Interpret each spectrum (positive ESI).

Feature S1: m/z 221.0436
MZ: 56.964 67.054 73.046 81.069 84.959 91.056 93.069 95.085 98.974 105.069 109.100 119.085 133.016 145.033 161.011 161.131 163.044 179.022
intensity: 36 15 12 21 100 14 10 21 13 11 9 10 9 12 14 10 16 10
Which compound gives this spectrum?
Fragments with one fitting formula: 67.054 C5H7+. Retention time: 1.8 min.

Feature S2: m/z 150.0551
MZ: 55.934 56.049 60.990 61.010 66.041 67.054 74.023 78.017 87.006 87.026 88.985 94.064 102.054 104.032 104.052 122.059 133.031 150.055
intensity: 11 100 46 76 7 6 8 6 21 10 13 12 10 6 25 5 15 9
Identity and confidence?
Fragments with one fitting formula: 122.059 C7H8NO+, 94.064 C6H8N+, 67.054 C5H7+, 56.049 C3H6N+. Retention time: 2.0 min.

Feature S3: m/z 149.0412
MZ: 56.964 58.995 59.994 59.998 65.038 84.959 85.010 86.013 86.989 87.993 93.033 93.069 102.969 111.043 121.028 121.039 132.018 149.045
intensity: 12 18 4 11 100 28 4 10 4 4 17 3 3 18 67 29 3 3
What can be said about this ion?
Fragments with one fitting formula: 65.038 C5H5+. Retention time: 2.0 min.

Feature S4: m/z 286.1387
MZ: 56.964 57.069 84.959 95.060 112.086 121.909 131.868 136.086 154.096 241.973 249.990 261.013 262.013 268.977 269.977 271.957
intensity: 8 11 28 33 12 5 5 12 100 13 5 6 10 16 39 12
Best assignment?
Ion C12H20N3O5+, likely [M+H]+ of C12H19N3O5; structure open. Likely class: Organooxygen compounds. This scan alone may not settle the call. Confidence 0.92. Retention time: 2.4 min.
Possible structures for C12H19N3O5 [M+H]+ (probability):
- 0.18 CC(=O)NCCc1cn(C2OC(CO)C(O)C2O)cn1 (in silico)
- 0.82 not listed
Fragment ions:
- 57.069 C4H9+
- 95.060 C5H7N2+ (loss of C7H13NO5)
- 112.086 C5H10N3+ (loss of C7H10O5)
- 136.086 C7H10N3+ (loss of C5H10O5)
- 154.096 C7H12N3O+ (loss of C5H8O4)

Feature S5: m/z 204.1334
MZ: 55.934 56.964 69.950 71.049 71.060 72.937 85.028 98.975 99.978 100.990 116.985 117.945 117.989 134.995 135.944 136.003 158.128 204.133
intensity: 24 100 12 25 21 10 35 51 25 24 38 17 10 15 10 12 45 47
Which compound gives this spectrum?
Ion formula C8H18N3O3+; adduct and structure open. This scan alone may not settle the call. Some main peaks are unassigned, so the spectrum may be mixed. Retention time: 3.0 min.

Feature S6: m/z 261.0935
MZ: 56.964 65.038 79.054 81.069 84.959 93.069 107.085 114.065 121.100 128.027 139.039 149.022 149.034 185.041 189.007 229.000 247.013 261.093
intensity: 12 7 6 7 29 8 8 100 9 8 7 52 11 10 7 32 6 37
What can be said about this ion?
Fragments with one fitting formula: 121.100 C9H13+, 114.065 C4H8N3O+, 107.085 C8H11+, 93.069 C7H9+, 81.069 C6H9+, 79.054 C6H7+, 65.038 C5H5+. Retention time: 3.5 min.

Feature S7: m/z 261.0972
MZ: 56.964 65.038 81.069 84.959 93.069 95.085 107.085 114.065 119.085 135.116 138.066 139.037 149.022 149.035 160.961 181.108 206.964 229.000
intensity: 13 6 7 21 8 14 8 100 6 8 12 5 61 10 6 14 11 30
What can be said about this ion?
Ion formula probably C12H13N4O3+. Confidence 0.55. Retention time: 3.5 min.
Fragment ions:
- 65.038 C5H5+ (loss of C7H8N4O3)
- 81.069 C6H9+ (loss of C6H4N4O3)
- 93.069 C7H9+ (loss of C5H4N4O3)
- 107.085 C8H11+ (loss of C4H2N4O3)
- 114.065 C4H8N3O+ (loss of C8H5NO2)
- 119.085 C9H11+ (loss of C3H2N4O3)
- 138.066 C6H8N3O+ (loss of C6H5NO2)
- 139.037 C7H7O3+ (loss of C5H6N4)
- 149.022 C8H5O3+ (loss of C4H8N4)

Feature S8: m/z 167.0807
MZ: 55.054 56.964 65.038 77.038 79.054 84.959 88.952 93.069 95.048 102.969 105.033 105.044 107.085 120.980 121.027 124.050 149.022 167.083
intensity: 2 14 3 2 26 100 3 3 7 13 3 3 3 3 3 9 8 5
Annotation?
Ion formula probably C8H11N2O2+. Some main peaks are unassigned, so the spectrum may be mixed. Retention time: 3.7 min.

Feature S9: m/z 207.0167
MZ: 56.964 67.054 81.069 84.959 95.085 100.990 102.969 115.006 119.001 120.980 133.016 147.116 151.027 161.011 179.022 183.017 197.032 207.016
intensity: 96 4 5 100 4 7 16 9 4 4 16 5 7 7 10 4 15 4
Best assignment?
Likely calcium adduct ion: CaC5H11O6+. Confidence 0.72. Retention time: 3.8 min.

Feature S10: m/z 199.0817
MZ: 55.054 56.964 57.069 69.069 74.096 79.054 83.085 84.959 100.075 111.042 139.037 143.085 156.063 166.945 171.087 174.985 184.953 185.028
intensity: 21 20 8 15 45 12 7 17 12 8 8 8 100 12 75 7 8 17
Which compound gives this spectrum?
Ion formula probably C7H11N4O3+. Another ion of the same compound would help confirm this. Confidence 0.83. Retention time: 3.8 min.
Fragment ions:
- 55.054 C4H7+ (loss of C3H4N4O3)
- 57.069 C4H9+ (loss of C3H2N4O3)
- 69.069 C5H9+ (loss of C2H2N4O3)
- 100.075 C5H10NO+ (loss of C2HN3O2)
- 156.063 C5H8N4O2+•
- 171.087 C6H11N4O2+ (loss of CO)

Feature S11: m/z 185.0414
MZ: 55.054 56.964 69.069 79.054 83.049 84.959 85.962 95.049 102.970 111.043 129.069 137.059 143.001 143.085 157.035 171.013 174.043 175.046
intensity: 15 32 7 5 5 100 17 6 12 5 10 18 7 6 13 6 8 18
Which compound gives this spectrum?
Ion formula probably C6H10NaO5+. The call may need more than this one scan. Some main peaks are unassigned, so the spectrum may be mixed. Retention time: 5.1 min.

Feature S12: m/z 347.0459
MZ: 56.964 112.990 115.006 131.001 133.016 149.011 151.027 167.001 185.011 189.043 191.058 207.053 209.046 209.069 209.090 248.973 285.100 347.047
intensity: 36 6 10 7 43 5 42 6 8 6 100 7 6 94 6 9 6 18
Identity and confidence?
Candidate ion formulas, none certain: C11H15N4O5S2+, score 0.19. Retention time: 6.0 min.

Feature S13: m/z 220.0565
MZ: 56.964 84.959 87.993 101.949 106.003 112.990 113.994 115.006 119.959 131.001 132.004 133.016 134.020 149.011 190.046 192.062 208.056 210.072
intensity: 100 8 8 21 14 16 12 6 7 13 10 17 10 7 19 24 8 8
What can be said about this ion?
Mass differences fit CO to 192.062, CH2O to 190.046. Retention time: 6.4 min.

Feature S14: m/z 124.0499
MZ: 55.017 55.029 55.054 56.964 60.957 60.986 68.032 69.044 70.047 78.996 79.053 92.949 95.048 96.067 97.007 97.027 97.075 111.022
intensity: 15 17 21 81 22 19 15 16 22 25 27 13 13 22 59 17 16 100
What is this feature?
Ion formula probably C5H6N3O+. Possibly formed in the source. Some main peaks are unassigned, so the spectrum may be mixed. Retention time: 7.0 min.

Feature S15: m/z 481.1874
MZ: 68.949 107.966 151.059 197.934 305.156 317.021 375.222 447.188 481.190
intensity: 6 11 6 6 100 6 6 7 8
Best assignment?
Mass differences fit C6H8O6 to 305.156. Fragments with one fitting formula: 151.059 C5H11O5+. Retention time: 7.4 min.

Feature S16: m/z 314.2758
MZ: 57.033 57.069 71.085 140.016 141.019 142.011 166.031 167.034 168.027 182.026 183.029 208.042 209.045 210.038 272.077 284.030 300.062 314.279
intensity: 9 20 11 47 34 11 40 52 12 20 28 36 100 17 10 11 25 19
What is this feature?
Ion formula probably C19H37O3+. The selected precursor is its M+1 isotope peak. Retention time: 7.6 min.

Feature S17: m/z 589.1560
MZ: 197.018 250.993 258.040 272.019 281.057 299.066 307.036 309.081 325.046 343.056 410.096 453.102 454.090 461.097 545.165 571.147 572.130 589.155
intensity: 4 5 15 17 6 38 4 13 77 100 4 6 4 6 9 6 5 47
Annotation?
Candidate ion formulas, none certain: C26H29N4O10S+, score 0.12. Retention time: 8.0 min.

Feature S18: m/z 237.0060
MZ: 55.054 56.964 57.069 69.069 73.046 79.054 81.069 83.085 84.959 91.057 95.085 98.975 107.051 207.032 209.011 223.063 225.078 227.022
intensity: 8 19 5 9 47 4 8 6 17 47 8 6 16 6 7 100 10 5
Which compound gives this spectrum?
Likely calcium adduct ion: CaC9H9O5+. Confidence 0.79. Retention time: 8.9 min.

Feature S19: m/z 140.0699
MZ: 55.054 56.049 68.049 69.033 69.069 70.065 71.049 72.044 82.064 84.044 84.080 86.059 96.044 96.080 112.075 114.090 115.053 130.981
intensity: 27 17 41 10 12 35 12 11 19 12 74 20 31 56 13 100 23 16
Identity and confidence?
Ion formula C7H10NO2+; adduct and structure open. Confidence 1.00. Retention time: 9.0 min.
Fragment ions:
- 55.054 C4H7+ (loss of C3H3NO2)
- 56.049 C3H6N+ (loss of C4H4O2)
- 68.049 C4H6N+ (loss of C3H4O2)
- 69.033 C4H5O+ (loss of C3H5NO)
- 69.069 C5H9+ (loss of C2HNO2)
- 70.065 C4H8N+ (loss of C3H2O2)
- 71.049 C4H7O+ (loss of C3H3NO)
- 72.044 C3H6NO+ (loss of C4H4O)
- 82.064 C5H8N+ (loss of C2H2O2)
- 84.044 C4H6NO+ (loss of C3H4O)
- 84.080 C5H10N+ (loss of C2O2)
- 86.059 C4H8NO+ (loss of C3H2O)
- 96.044 C5H6NO+ (loss of C2H4O)
- 96.080 C6H10N+ (loss of CO2)
- 112.075 C6H10NO+ (loss of CO)

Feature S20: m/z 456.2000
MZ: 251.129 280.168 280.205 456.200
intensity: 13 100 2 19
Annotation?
Mass differences fit C6H8O6 to 280.168. Candidate ion formulas, none certain: C25H30NO7+, score 0.81. Retention time: 9.2 min.

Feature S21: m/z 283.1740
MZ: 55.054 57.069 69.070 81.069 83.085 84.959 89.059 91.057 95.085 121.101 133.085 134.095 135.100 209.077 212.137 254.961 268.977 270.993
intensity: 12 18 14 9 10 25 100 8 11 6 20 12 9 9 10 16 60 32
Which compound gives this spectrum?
Ion formula probably C12H27O7+. The call may need more than this one scan. Confidence 0.79. Retention time: 9.2 min.
Possible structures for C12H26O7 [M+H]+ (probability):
- 0.42 Hexaethylene glycol, OCCOCCOCCOCCOCCOCCO
- 0.58 not listed
Fragment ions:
- 55.054 C4H7+
- 57.069 C4H9+
- 69.070 C5H9+
- 81.069 C6H9+
- 83.085 C6H11+
- 89.059 C4H9O2+ (loss of C8H18O5)
- 95.085 C7H11+ (loss of C5H16O7)
- 121.101 C9H13+ (loss of C3H14O7)
- 133.085 C6H13O3+ (loss of C6H14O4)

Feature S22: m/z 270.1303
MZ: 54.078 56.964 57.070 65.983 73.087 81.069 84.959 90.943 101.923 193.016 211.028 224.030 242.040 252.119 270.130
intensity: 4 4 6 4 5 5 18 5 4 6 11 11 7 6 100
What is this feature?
Mass differences fit H2O to 252.119. Fragments with one fitting formula: 57.070 C4H9+. Retention time: 10.0 min.

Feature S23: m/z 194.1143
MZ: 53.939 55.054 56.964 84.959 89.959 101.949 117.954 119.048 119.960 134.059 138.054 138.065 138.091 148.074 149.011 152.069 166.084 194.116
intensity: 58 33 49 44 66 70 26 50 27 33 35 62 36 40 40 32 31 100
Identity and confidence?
Ion formula C9H17NNaO2+; adduct and structure open. Another ion of the same compound would help confirm this. Retention time: 10.1 min.

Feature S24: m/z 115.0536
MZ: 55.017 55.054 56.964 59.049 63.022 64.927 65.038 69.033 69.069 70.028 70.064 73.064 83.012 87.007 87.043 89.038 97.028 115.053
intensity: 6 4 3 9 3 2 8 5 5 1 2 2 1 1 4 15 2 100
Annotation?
Fragments with one fitting formula: 89.038 C7H5+, 63.022 C5H3+. Retention time: 11.5 min.

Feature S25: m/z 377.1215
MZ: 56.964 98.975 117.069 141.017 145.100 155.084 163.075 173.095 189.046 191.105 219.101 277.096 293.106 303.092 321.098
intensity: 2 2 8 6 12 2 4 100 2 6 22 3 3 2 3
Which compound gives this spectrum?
Ion formula probably C19H21O8+. Confidence 0.80. Retention time: 12.0 min.
Fragment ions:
- 117.069 C9H9+
- 141.017 C6H5O4+
- 145.100 C11H13+
- 163.075 C10H11O2+
- 173.095 C12H13O+
- 191.105 C12H15O2+ (loss of C7H6O6)
- 219.101 C13H15O3+ (loss of C6H6O5)

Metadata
Organism or sample type: Homo sapiens
Instrument: Orbitrap Fusion Lumos
Study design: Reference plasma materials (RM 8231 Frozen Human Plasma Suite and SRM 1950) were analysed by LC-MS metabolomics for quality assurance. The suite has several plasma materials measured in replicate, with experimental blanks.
This injection: extract: cold ethanol protein precipitation; group: suite 2 material A; material: plasma (NIST RM 8231 suite); method: C18 HSS T3, positive mode
Study: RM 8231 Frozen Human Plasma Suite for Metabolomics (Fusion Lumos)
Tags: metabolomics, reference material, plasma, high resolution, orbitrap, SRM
